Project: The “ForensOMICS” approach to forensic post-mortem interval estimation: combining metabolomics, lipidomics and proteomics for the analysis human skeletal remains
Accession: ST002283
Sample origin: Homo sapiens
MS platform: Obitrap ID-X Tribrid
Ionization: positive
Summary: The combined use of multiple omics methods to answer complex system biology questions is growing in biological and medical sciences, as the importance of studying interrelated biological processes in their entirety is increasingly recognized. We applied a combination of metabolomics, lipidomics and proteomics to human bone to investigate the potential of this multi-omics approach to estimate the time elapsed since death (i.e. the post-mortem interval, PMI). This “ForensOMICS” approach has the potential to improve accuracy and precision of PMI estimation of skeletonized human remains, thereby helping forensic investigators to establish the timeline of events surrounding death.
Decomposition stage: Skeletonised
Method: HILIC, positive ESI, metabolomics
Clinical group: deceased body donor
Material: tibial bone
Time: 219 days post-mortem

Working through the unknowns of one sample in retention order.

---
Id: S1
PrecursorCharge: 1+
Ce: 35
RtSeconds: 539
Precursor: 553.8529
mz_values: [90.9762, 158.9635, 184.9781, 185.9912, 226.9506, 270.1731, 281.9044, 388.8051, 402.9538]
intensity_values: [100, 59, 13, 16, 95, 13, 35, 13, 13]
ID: Likely inorganic or metal-containing ion.

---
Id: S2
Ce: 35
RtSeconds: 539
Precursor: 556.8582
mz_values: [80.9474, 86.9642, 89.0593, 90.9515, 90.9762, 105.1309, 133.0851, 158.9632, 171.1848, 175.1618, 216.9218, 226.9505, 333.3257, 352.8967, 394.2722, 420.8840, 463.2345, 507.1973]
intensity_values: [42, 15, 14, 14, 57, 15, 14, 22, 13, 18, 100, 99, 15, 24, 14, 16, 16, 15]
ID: Likely inorganic or metal-containing ion.

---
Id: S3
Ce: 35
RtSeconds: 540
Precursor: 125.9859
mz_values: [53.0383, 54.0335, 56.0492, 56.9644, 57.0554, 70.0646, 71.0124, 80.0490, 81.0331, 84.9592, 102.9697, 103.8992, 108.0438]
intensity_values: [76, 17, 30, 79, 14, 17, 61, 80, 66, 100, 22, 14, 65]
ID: Unassigned. The spectrum may be mixed.

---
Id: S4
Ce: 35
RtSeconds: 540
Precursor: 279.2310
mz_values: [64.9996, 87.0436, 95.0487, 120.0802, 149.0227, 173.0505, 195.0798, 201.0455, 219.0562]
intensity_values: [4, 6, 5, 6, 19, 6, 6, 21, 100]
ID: Tentative composition C18H31O2+. May be an in-source fragment. Much of the strong signal is not assigned to this ion. The spectrum may be mixed.

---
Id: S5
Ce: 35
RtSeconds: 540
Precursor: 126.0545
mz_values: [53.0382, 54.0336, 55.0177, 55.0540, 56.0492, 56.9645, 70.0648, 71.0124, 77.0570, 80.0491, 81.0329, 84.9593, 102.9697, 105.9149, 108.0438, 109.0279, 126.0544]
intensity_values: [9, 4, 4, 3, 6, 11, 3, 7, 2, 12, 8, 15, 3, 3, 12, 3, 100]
label: ["C4H5+ (loss of C2H3NO2)", "C3H4N+ (loss of C3H4O2)", "C3H3O+ (loss of C3H5NO)", "C4H7+ (loss of C2HNO2)", "C3H6N+ (loss of C3H2O2)", null, "C4H8N+ (loss of C2O2)", "C3H3O2+ (loss of C3H5N)", null, "C5H6N+ (loss of CH2O2)", "C5H5O+ (loss of CH3NO)", null, null, null, "C6H6NO+ (loss of H2O)", "C6H5O2+ (loss of NH3)", "precursor"]
ID: Ion C6H8NO2+, likely [M+H]+ of C6H7NO2; structure open.
Chance of each structure for C6H7NO2 [M+H]+: 2-methyl-4H-1,4-oxazepin-5-one, CC1=CNC(=O)C=CO1 (0.05); 5-hydroxy-2-methyl-3H-pyridin-4-one, CC1=NC=C(O)C(=O)C1 (0.04); 5-hydroxy-6-methyl-3H-pyridin-4-one, CC1=C(O)C(=O)CC=N1 (0.03); other (0.88)

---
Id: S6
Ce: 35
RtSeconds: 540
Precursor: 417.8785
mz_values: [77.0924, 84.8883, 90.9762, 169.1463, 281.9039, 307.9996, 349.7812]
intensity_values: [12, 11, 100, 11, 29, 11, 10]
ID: Likely inorganic or metal-containing ion.

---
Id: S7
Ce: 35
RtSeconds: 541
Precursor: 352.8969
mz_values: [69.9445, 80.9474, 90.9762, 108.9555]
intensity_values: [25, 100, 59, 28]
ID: Likely inorganic or metal-containing ion.

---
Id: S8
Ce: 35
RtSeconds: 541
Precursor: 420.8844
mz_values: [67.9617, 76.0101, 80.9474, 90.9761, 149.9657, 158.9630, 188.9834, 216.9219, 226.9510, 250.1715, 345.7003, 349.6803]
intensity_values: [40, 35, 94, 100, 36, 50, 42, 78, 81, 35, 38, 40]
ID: Likely inorganic or metal-containing ion.

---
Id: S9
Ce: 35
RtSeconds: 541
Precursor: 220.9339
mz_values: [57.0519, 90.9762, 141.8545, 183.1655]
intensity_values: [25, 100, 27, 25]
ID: Likely inorganic or metal-containing ion.

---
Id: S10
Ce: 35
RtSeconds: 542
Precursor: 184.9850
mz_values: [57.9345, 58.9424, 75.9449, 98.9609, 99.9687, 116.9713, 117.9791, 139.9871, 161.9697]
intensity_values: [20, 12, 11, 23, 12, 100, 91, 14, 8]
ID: Likely inorganic or metal-containing ion.

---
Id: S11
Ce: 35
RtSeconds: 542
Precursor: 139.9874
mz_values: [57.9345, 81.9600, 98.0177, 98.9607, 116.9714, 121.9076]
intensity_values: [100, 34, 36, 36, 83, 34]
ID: Likely inorganic or metal-containing ion.

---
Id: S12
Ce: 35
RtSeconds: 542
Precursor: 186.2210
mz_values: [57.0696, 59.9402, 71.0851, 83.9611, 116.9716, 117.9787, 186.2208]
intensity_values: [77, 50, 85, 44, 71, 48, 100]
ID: Ion formula C12H28N+; adduct and structure open.

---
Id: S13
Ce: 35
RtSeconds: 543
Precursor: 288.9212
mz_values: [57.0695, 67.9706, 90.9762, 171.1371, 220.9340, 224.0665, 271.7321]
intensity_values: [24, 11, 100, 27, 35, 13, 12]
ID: No annotation.

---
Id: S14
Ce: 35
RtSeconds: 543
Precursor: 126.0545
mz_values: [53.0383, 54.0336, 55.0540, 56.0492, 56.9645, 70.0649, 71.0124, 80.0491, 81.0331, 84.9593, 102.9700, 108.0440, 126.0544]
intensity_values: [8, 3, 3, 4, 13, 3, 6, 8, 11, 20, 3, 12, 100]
label: ["C4H5+ (loss of C2H3NO2)", "C3H4N+ (loss of C3H4O2)", "C4H7+ (loss of C2HNO2)", "C3H6N+ (loss of C3H2O2)", null, "C4H8N+ (loss of C2O2)", "C3H3O2+ (loss of C3H5N)", "C5H6N+ (loss of CH2O2)", "C5H5O+ (loss of CH3NO)", null, null, "C6H6NO+ (loss of H2O)", "precursor"]
ID: Ion C6H8NO2+, likely [M+H]+ of C6H7NO2; structure open.
Chance of each structure for C6H7NO2 [M+H]+: 7-methyl-4H-1,4-oxazepin-5-one, CC1=CC(=O)NC=CO1 (0.09); 2-methyl-4H-1,4-oxazepin-5-one, CC1=CNC(=O)C=CO1 (0.06); Cc1occc(=O)c1N (in silico) (0.04); 2-methyl-1,4-oxazepin-6-ol, CC1=CN=CC(O)=CO1 (0.03); Cc1c(N)occc1=O (in silico) (0.03); other (0.75)

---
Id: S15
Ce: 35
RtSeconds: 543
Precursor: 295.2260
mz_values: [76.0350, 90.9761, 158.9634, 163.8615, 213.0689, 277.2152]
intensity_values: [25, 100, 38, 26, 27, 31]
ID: Tentative composition C18H31O3+. This scan alone may not settle the call. Much of the strong signal is not assigned to this ion.

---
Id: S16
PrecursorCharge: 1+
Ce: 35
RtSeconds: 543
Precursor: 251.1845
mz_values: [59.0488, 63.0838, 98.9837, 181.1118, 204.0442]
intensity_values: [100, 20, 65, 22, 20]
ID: Tentative composition C12H27O5+. Much of the strong signal is not assigned to this ion.
